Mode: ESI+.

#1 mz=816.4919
85.0288  4 (C4H5O2+)
86.0967  18 (C5H12N+)
146.9813  7
162.9553  24 (C2H5KO4P+)
184.0729  61
224.2365  8 (C15H30N+)
236.2367  86 (C16H30N+)
252.2679  9 (C17H34N+)
254.2474  8 (C16H32NO+)
264.2679  100 (C18H34N+)
282.2781  9
462.4656  8 (C31H60NO+)
474.4658  24 (C32H60NO+)
476.4814  13 (C32H62NO+)
492.4763  34 (C32H62NO2+)
633.4172  5
700.4863  6
757.4177  36
-> Likely the lipid PC 36:6 (C44H76NO8P, [M+K]+). Another ion of the same compound would help confirm this. Estimated probability 0.75. The spectrum may be mixed. Retention time: 7.9 min. Energy setting: 25.

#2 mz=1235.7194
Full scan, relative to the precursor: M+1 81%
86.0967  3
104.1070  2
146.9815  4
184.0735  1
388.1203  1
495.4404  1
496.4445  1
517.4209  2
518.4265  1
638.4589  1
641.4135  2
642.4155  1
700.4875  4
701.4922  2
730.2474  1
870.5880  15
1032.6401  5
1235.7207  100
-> Small ions: 104.1070 C5H14NO+, 86.0967 C5H12N+. Commonly read as 104.1070 (choline), though other structures fit. Retention time: 7.9 min. Energy setting: 25.

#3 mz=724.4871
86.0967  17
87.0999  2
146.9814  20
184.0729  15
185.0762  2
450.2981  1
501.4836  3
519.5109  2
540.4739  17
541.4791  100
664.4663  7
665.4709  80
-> Tentative composition C38H72NNaO8P+. The spectrum may be mixed. Retention time: 7.9 min. Energy setting: 25.

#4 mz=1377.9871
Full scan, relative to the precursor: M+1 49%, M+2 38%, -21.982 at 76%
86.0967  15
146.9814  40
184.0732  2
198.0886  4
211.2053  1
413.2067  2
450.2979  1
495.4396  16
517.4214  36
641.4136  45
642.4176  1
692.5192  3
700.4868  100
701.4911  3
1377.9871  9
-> Tentative composition C72H144N2NaO16P2+. Much of the strong signal is not assigned to this ion. Retention time: 7.9 min. Energy setting: 25.

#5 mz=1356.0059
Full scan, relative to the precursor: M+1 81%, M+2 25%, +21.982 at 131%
86.0968  3
104.1072  1
124.9999  1
184.0729  100 (C5H15NO4P+)
198.0886  2
678.5054  26
692.5231  1
1356.0040  6 (C72H145N2O16P2+ (precursor))
-> Tentative composition C72H145N2O16P2+. Estimated probability 0.54. Retention time: 7.9 min. Energy setting: 25.

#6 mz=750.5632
86.0968  5 (C5H12N+)
104.1071  1
124.9997  1
146.9815  4
184.0728  100 (C5H15NO4P+)
496.3388  2
567.4366  6
691.4297  3
750.5566  6 (C40H81NO9P+ (precursor))
-> The ion is C40H81NO9P+. Estimated probability 1.00. The spectrum may be mixed. Retention time: 7.9 min. Energy setting: 25.

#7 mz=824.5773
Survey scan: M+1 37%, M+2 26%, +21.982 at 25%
86.0968  5 (C5H12N+)
104.1071  5 (C5H14NO+)
124.9997  2
184.0729  100 (C5H15NO4P+)
305.9796  2
478.3286  2
496.3394  7 (C24H51NO7P+)
641.4998  2
765.5060  1
824.5874  5 (C46H83NO9P+ (precursor))
-> Likely the lipid PC 38:5;O (C46H82NO9P, [M+H]+). Estimated probability 0.89. Retention time: 8.0 min. Energy setting: 25.

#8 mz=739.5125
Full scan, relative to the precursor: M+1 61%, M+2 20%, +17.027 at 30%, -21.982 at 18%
86.0968  32 (C5H12N+)
104.1072  3
146.9815  4
162.9553  69 (C2H5KO4P+)
184.0732  7
206.0545  2
304.2617  1
362.1552  2
362.6569  1
378.9885  1
438.0622  2
500.4796  2
556.4490  22
615.4999  2
638.2124  1
680.4404  100 (C36H68KNO6P+)
739.5135  50 (C39H77KN2O6P+ (precursor))
-> Likely the lipid SM 34:2;O2 (C39H77N2O6P, [M+K]+). Another ion of the same compound would help confirm this. Estimated probability 0.76. Retention time: 8.0 min. Energy setting: 25.

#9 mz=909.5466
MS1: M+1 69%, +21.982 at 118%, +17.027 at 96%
79.0545  5 (C6H7+)
81.0702  10 (C6H9+)
83.0857  6 (C6H11+)
86.0966  5
91.0544  6 (C7H7+)
93.0698  6 (C7H9+)
95.0857  10 (C7H11+)
104.1071  7
109.1015  6 (C8H13+)
121.1008  7 (C9H13+)
135.1168  5 (C10H15+)
265.2536  6 (C18H33O+)
269.2256  6 (C20H29+)
293.2249  9 (C15H34O3P+)
311.2358  8
339.2890  34 (C21H39O3+)
367.2620  10 (C18H40O5P+)
649.5172  100
-> Likely formula C49H81O13P ([M+H]+, ion C49H82O13P+). Estimated probability 0.76. Retention time: 8.0 min. Energy setting: 25.

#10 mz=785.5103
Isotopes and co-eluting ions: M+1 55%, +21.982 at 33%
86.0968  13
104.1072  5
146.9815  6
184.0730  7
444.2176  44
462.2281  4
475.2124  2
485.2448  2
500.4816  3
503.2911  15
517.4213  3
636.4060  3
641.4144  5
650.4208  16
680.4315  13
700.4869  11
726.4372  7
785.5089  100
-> Small ions: 104.1072 C5H14NO+, 86.0968 C5H12N+. Retention time: 8.0 min. Energy setting: 25.

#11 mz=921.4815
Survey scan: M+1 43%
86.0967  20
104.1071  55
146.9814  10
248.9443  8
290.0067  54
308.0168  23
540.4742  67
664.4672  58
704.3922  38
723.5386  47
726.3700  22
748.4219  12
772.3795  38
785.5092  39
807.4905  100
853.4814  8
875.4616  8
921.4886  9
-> Small ions: 104.1071 C5H14NO+, 86.0967 C5H12N+. Commonly read as 104.1071 (choline), though other structures fit. Retention time: 8.0 min. Energy setting: 25.

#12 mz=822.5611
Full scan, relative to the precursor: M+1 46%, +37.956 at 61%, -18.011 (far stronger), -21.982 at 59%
86.0967  8 (C5H12N+)
104.1071  6 (C5H14NO+)
124.9997  2
146.9818  2
184.0728  100 (C5H15NO4P+)
304.9830  2
305.9795  9
339.2891  1
523.4696  2
540.4771  4
541.4774  2
549.4875  2
586.2430  3
639.4946  8 (C34H72O8P+)
664.4664  3
723.5377  2
763.4846  4
822.5728  13 (C46H81NO9P+ (precursor))
-> Likely formula C46H80NO9P ([M+H]+, ion C46H81NO9P+). Estimated probability 0.86. Retention time: 8.0 min. Energy setting: 25.

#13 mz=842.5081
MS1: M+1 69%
86.0968  37 (C5H12N+)
104.1070  4 (C5H14NO+)
146.9809  3
162.9553  69 (C2H5KO4P+)
184.0730  33
262.2523  14 (C18H32N+)
264.2683  2
305.9786  2
339.2888  2
500.4800  2
518.4918  3
540.4694  1
560.2488  1
621.4861  5
659.4410  19 (C34H69KO7P+)
664.4638  1
783.4337  100
842.5034  45 (C46H78KNO8P+ (precursor))
-> Tentative composition C46H78KNO8P+. Another ion of the same compound would help confirm this. Estimated probability 0.82. Retention time: 8.0 min. Energy setting: 25.

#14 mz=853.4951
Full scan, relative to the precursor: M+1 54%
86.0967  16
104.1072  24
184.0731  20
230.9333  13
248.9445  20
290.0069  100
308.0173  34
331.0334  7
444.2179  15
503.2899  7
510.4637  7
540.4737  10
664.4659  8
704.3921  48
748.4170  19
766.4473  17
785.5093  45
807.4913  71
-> Neutral losses: CH2O2 to 807.4913. Small ions: 104.1072 C5H14NO+, 86.0967 C5H12N+. Commonly read as 104.1072 (choline), though other structures fit. Retention time: 8.0 min. Energy setting: 25.

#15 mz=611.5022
81.0703  23 (C6H9+)
83.0858  12 (C6H11+)
85.1016  16 (C6H13+)
91.0547  13 (C7H7+)
93.0701  15 (C7H9+)
95.0858  29 (C7H11+)
109.1015  17 (C8H13+)
119.0854  16 (C9H11+)
121.1011  12 (C9H13+)
133.1008  12 (C10H13+)
239.0947  21
299.0616  14
300.0618  14
327.2887  100 (C20H39O3+)
355.0690  37
356.0695  49
357.0667  16
611.5015  97 (C40H67O4+ (precursor))
-> Tentative composition C40H67O4+. Estimated probability 0.56. Retention time: 8.0 min. Energy setting: 25.

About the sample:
Species: Homo sapiens
Acquired on: ABI Sciex 6600 TripleTOF
Study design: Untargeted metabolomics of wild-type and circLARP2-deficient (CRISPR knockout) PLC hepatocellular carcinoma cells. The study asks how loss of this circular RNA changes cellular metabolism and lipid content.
This injection: material: Cultured cells; strain: PLC/PRF/5 (PLC) hepatocellular carcinoma cell line; genotype: wild type; chromatography: HILIC; ACQUITY UPLC BEH Amide (100 x 2.1mm,1.7um)
Project: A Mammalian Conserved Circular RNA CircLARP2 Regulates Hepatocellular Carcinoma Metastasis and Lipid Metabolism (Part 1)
